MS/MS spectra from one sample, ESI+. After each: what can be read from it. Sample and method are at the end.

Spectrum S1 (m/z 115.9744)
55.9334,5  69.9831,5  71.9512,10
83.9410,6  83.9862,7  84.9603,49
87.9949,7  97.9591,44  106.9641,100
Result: Reads as inorganic or metal-containing ion. Observed at 20.8 min.

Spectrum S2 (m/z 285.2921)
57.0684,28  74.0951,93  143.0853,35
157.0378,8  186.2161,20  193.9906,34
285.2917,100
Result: The ion is C17H37N2O+. This scan alone may not settle the call. Observed at 17.5 min.

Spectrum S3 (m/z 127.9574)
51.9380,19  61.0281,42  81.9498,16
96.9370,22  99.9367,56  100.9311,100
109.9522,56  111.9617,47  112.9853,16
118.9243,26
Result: Reads as inorganic or metal-containing ion. Observed at 19.0 min.

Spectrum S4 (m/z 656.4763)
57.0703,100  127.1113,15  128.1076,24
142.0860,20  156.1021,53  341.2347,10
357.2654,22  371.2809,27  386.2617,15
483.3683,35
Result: Tentative composition C36H66NO9+. Observed at 17.4 min.
Fragment ions: 483.3683 C28H51O6+; 371.2809 C21H39O5+; 357.2654 C20H37O5+; 341.2347 C19H33O5+; 156.1021 C8H14NO2+; 142.0860 C7H12NO2+; 128.1076 C7H14NO+; 127.1113 C8H15O+; 57.0703 C4H9+

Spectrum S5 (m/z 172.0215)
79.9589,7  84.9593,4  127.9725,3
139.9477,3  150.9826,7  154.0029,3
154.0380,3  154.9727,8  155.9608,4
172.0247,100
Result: Reads as inorganic or metal-containing ion. Observed at 18.3 min.

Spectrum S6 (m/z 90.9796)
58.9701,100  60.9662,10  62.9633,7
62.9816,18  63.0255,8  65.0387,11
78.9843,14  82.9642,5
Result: Reads as inorganic or metal-containing ion. Observed at 20.4 min.

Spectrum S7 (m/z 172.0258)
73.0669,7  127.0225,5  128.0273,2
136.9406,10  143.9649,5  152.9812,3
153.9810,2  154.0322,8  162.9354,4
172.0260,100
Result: Reads as inorganic or metal-containing ion. Observed at 18.4 min.

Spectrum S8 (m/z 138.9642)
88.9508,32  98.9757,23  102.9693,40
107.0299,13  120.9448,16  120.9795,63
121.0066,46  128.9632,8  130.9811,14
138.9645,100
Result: Reads as inorganic or metal-containing ion. Observed at 20.0 min.

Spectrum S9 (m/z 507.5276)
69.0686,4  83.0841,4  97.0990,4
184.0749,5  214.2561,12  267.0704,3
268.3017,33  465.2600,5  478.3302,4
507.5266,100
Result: Tentative composition C33H67N2O+. Observed at 17.3 min.

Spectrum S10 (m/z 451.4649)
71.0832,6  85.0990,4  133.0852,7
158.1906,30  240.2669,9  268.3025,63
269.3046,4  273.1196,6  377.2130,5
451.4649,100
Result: No confident match or formula. Observed at 17.2 min.

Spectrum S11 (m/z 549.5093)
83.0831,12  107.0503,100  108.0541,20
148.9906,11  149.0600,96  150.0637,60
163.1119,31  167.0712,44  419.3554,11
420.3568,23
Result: [M+NH4]+ of C35H62O3; a weak lead is Irganox 1076, CCCCCCCCCCCCCCCCCCOC(=O)CCc1cc(C(C)(C)C)c(O)c(C(C)(C)C)c1 or something close to it. Class: Fatty Acyls. The selected precursor is its M+1 isotope peak. Observed at 18.0 min.

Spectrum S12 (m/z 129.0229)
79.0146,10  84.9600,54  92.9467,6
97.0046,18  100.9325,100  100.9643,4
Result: Reads as inorganic or metal-containing ion. Observed at 19.9 min.

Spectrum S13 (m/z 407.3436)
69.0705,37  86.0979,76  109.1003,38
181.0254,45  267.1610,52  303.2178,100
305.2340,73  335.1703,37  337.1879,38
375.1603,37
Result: Unknown. Observed at 18.0 min.

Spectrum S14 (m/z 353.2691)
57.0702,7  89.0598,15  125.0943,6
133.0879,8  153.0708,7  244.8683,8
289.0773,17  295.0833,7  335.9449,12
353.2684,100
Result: Unknown. Observed at 16.8 min.

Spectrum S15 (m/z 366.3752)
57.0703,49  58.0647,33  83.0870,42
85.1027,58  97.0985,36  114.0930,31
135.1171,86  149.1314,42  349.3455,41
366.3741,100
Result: Probably FA 24:1 amide, C24H47NO, as [M+H]+. Observed at 17.8 min.

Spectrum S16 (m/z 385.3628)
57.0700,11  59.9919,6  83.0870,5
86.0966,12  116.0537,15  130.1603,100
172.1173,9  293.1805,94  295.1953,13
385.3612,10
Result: Ion C23H49N2S+, likely [M+H]+ of C23H48N2S; structure open. Class: Thioureas. This scan alone may not settle the call. Observed at 18.0 min.
Fragment ions: 385.3612 precursor; 130.1603 C8H20N+; 116.0537 C5H10NS+; 86.0966 C5H12N+; 57.0700 C4H9+
Candidates for C23H48N2S [M+H]+, with the chance of each: CCCCCCCCCCCCCCNC(=S)N(CCCC)CCCC (in silico) (18%); not listed (82%)

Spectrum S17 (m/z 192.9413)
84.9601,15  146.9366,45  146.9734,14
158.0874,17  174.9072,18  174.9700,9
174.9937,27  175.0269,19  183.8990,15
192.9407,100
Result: Reads as inorganic or metal-containing ion. Observed at 20.6 min.

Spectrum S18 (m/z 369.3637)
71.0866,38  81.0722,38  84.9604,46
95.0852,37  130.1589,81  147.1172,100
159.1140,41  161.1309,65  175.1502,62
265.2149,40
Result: No confident match or formula. Observed at 18.3 min.

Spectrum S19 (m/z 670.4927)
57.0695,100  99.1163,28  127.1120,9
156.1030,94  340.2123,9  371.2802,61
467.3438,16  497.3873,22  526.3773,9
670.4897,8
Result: Not annotated. Observed at 17.7 min.

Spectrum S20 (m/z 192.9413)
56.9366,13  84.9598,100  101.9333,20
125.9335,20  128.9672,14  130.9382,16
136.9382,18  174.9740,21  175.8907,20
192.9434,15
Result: Reads as inorganic or metal-containing ion. Observed at 22.2 min.

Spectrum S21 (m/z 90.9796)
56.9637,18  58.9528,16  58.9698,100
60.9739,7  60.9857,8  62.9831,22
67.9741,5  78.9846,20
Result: Reads as inorganic or metal-containing ion. Observed at 23.4 min.

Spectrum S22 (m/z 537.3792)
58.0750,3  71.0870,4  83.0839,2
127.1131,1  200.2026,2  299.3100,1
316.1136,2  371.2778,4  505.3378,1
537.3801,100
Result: Tentative composition C29H54NaO7+. Observed at 17.0 min.

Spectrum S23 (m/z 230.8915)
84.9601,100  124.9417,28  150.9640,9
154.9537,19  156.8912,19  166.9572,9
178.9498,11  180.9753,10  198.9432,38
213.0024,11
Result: Reads as inorganic or metal-containing ion. Observed at 18.3 min.

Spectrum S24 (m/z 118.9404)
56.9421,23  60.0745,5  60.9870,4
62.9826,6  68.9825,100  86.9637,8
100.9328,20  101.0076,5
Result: Reads as inorganic or metal-containing ion. Observed at 19.5 min.

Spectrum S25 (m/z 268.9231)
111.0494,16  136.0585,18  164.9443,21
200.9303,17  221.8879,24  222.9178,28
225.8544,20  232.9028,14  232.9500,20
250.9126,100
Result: Reads as inorganic or metal-containing ion. Observed at 22.8 min.

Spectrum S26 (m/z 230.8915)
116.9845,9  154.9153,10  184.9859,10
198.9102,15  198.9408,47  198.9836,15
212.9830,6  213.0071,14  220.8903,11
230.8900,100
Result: Reads as inorganic or metal-containing ion. Observed at 18.9 min.

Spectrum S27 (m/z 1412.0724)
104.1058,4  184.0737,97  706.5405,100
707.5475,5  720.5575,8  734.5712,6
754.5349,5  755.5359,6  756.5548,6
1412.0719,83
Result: Tentative composition C76H153N2O16P2+. This ion alone may not settle the call. Observed at 17.4 min.

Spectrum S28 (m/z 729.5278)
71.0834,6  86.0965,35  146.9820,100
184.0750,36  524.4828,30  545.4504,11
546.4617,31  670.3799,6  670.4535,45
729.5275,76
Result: Tentatively the lipid PC 30:0 (C38H76NO8P, [M+Na]+). The selected precursor is its M+1 isotope peak. Observed at 17.3 min.

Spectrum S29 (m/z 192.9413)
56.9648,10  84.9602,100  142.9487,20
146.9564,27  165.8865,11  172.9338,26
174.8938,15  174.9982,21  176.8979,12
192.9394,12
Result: Reads as inorganic or metal-containing ion. Observed at 23.8 min.

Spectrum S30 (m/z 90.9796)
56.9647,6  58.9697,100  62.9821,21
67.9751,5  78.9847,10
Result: Reads as inorganic or metal-containing ion. Observed at 22.1 min.

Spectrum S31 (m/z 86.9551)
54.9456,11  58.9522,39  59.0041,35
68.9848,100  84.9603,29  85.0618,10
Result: Reads as inorganic or metal-containing ion. Observed at 18.7 min.

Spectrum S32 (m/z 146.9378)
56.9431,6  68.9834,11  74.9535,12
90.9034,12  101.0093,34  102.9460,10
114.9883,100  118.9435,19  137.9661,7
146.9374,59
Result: Reads as inorganic or metal-containing ion. Observed at 20.8 min.

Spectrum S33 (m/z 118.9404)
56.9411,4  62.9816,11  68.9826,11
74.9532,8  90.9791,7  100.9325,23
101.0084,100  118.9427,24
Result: Reads as inorganic or metal-containing ion. Observed at 23.4 min.

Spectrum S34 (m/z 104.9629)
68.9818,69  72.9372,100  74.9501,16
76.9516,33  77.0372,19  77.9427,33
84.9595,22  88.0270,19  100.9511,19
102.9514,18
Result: Reads as inorganic or metal-containing ion. Observed at 18.9 min.

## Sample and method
Organism: Mus musculus
Instrument: 6545 Q-TOF LC/MS
This injection: health: ARDS (acute respiratory distress syndrome); treatment: IL-4 engineered extracellular vesicles; latitude and longitude as deposited: 40.00 N, 83.02 W; extract: chloroform-methanol-water (1:3:1); material: bronchoalveolar lavage fluid
Data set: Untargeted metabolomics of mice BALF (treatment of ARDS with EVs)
